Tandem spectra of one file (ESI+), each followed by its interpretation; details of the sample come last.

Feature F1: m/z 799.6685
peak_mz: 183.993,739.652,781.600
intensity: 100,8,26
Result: Likely the lipid SM 41:2;O2 (C46H91N2O6P, [M+H]+). A better scan would help confirm this. Confidence 0.85. Eluted at 23.1 min.

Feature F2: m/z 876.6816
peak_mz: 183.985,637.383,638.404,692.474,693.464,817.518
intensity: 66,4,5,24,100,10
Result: Best ion formula, uncertain: C52H95NO7P+. A better scan would help confirm this. Much of the strong signal is not assigned to this ion. Eluted at 23.1 min.

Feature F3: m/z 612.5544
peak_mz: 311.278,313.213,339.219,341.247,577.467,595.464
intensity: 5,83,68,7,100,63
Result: The ion is C37H74NO5+. A better scan would help confirm this. Much of the strong signal is not assigned to this ion. Eluted at 23.3 min.

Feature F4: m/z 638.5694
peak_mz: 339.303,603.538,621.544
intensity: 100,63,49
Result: Losses from the precursor: NH3 to 621.544. Best ion formula, uncertain: C39H76NO5+. Eluted at 23.3 min.

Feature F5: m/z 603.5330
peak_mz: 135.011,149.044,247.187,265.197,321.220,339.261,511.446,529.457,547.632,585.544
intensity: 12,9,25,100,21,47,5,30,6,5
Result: The ion is C39H71O4+. A better scan would help confirm this. Eluted at 23.3 min.

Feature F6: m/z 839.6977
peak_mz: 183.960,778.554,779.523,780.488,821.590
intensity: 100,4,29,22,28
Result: Best ion formula, uncertain: C49H96N2O6P+. A better scan would help confirm this. Much of the strong signal is not assigned to this ion. Eluted at 23.3 min.

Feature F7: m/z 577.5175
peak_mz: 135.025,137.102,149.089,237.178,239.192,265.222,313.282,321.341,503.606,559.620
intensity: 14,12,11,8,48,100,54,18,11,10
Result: The ion is C37H69O4+. A better scan would help confirm this. Much of the strong signal is not assigned to this ion. Eluted at 23.3 min.

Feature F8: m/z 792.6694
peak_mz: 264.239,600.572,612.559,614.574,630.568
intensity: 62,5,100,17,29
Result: The ion is C48H90NO7+. A better scan would help confirm this. Eluted at 23.4 min.

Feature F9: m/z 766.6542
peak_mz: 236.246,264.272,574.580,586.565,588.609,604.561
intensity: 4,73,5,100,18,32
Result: The ion is C46H88NO7+. A better scan would help confirm this. Eluted at 23.5 min.

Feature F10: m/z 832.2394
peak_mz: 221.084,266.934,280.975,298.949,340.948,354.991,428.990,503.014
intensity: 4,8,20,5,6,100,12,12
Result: Likely siloxane background ion. A better scan would help confirm this. Confidence 0.93. Eluted at 23.5 min.

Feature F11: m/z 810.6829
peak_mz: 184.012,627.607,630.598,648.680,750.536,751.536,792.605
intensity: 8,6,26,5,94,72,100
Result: Best ion formula, uncertain: C48H92NO8+. A better scan would help confirm this. Much of the strong signal is not assigned to this ion. Eluted at 23.5 min.

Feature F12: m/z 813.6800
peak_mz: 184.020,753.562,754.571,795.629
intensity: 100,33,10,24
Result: Best ion formula, uncertain: C47H94N2O6P+. A better scan would help confirm this. Much of the strong signal is not assigned to this ion. Eluted at 23.6 min.

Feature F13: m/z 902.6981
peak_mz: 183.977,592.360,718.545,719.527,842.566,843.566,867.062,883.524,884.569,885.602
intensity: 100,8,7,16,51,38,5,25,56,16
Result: Best ion formula, uncertain: C54H97NO7P+. A better scan would help confirm this. Much of the strong signal is not assigned to this ion. Eluted at 23.6 min.

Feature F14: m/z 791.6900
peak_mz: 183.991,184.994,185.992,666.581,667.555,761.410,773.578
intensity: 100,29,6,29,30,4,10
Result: Best ion formula, uncertain: C45H94N2O6P+. What was isolated is the M+2 isotope of that ion. Eluted at 23.6 min.

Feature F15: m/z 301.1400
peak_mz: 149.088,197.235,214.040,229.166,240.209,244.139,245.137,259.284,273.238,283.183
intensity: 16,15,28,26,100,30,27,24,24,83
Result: The ion is C16H22NaO4+. This ion alone may not settle the call. Much of the strong signal is not assigned to this ion. Eluted at 23.6 min.

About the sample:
Organism: Homo sapiens
Mass spectrometer: LTQ Velos ETD
Sample: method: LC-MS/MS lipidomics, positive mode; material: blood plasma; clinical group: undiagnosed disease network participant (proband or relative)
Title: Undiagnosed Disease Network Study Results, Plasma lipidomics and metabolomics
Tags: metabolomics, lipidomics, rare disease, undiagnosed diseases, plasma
